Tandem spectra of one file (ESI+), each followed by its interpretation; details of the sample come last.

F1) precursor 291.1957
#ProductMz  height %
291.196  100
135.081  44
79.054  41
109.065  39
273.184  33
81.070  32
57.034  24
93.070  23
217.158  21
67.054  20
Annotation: Precursor loses H2O to 273.184. Low-mass fragments fit 135.081 C9H11O+, 109.065 C7H9O+, 93.070 C7H9+, 81.070 C6H9+, 79.054 C6H7+, 67.054 C5H7+, 57.034 C3H5O+. Eluted at 4.3 min.

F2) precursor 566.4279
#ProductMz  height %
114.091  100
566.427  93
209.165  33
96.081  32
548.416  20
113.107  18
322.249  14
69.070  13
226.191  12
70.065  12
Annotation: Tentative composition C30H56N5O5+. Class: Lactams. Estimated probability 0.59. Eluted at 4.3 min.
Peak assignments: 566.427 C30H56N5O5+ (precursor); 548.416 C30H54N5O4+; 322.249 C18H32N3O2+; 226.191 C12H24N3O+; 209.165 C12H21N2O+; 114.091 C6H12NO+; 113.107 C6H13N2+; 96.081 C6H10N+; 70.065 C4H8N+; 69.070 C5H9+
Chance of each structure for C30H55N5O5 [M+H]+: O=C1CCCCCNC(=O)CCCCCNC(=O)CCCCCNC(=O)CCCCCNC(=O)CCCCCN1 (0.48); something else (0.52)

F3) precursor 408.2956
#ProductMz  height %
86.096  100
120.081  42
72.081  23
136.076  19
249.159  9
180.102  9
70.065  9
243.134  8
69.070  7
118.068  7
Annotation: Tentative formulas, best first: C20H42NO7+ (77% of fragment height). Under C20H42NO7+: fragments: 180.102 C10H14NO2+, 69.070 C5H9+. Eluted at 4.3 min.

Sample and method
Source: Mus musculus
MS platform: Q Exactive
Sample: material: feces; genotype: wild type; extract: 70% methanol
Project: BAAT knockout mouse metabolome
MassIVE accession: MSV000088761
